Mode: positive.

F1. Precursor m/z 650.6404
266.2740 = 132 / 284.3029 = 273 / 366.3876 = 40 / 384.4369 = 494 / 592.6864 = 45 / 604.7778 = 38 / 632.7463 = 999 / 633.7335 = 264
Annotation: Composition C42H84NO3+; not identified further. A better scan would help confirm this. RT = 63.7 min

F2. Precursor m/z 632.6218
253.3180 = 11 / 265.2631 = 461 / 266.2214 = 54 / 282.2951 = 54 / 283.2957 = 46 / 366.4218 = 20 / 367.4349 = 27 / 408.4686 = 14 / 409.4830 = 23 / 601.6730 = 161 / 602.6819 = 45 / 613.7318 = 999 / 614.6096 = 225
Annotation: Best ion formula, uncertain: C42H80NO2+. The selected precursor is its M+2 isotope peak. RT = 63.8 min

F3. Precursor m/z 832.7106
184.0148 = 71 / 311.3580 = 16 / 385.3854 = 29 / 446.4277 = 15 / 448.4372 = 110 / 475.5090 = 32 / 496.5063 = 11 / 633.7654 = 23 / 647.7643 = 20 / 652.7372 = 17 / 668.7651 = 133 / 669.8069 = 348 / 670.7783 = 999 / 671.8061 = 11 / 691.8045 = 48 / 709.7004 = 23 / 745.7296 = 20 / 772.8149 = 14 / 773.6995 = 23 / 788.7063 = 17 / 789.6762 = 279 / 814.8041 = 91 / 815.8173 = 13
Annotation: Best ion formula, uncertain: C48H96NO9+. The selected precursor is its M+2 isotope peak. RT = 63.6 min

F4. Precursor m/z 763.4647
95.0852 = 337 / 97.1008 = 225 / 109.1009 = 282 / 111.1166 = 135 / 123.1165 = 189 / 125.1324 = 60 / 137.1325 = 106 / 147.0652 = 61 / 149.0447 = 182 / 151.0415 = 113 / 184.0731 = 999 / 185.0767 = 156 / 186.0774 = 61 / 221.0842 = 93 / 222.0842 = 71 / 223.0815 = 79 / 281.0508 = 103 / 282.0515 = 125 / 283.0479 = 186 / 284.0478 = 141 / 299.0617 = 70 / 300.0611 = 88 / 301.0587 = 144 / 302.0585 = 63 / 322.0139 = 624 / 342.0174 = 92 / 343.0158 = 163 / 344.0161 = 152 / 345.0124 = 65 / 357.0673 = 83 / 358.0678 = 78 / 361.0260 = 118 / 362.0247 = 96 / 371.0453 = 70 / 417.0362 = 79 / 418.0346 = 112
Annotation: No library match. No confident formula. Fragments with one fitting formula: 149.0447 C5H9O5+, 147.0652 C6H11O4+, 137.1325 C10H17+, 125.1324 C9H17+, 123.1165 C9H15+, 111.1166 C8H15+, 109.1009 C8H13+, 97.1008 C7H13+, 95.0852 C7H11+. RT = 63.5 min

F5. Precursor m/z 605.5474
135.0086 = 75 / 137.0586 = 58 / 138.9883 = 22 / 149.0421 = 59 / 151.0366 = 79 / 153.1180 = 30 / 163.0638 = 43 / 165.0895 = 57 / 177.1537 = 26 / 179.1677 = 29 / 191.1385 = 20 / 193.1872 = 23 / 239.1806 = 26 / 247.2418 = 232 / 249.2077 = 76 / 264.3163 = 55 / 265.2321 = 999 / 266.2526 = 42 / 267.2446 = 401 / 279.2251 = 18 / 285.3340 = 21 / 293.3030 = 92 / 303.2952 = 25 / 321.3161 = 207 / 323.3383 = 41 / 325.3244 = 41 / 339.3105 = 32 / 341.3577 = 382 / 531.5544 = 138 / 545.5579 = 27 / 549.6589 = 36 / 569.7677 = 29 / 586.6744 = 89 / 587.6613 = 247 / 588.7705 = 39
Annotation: Best ion formula, uncertain: C39H73O4+. RT = 63.6 min

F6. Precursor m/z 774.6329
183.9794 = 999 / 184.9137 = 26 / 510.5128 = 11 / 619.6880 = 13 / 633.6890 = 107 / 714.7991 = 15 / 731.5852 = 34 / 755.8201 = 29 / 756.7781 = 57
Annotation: Best ion formula, uncertain: C44H89NO7P+. RT = 63.7 min

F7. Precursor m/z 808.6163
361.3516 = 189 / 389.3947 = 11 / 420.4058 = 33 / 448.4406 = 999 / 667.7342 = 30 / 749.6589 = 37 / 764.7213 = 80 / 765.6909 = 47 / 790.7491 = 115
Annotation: Composition C47H87NO7P+; not identified further. A better scan would help confirm this. RT = 63.5 min

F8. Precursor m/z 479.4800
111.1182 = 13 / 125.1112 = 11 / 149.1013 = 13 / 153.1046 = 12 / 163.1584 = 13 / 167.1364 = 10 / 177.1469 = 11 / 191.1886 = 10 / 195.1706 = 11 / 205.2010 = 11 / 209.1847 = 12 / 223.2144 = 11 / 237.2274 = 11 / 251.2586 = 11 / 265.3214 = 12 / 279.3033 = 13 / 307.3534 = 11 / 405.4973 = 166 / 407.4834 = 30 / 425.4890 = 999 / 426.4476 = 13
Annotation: Best ion formula, uncertain: C32H63O2+. A better scan would help confirm this. Some main peaks are unassigned, so the spectrum may be mixed. RT = 63.8 min

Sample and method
Species: Homo sapiens
Instrument: LTQ Orbitrap Velos
Method: lipidomics, positive mode
Time: 18 hours
Treatment: icMERS-CoV infection
Material: Calu-3 2B4 cells
Project: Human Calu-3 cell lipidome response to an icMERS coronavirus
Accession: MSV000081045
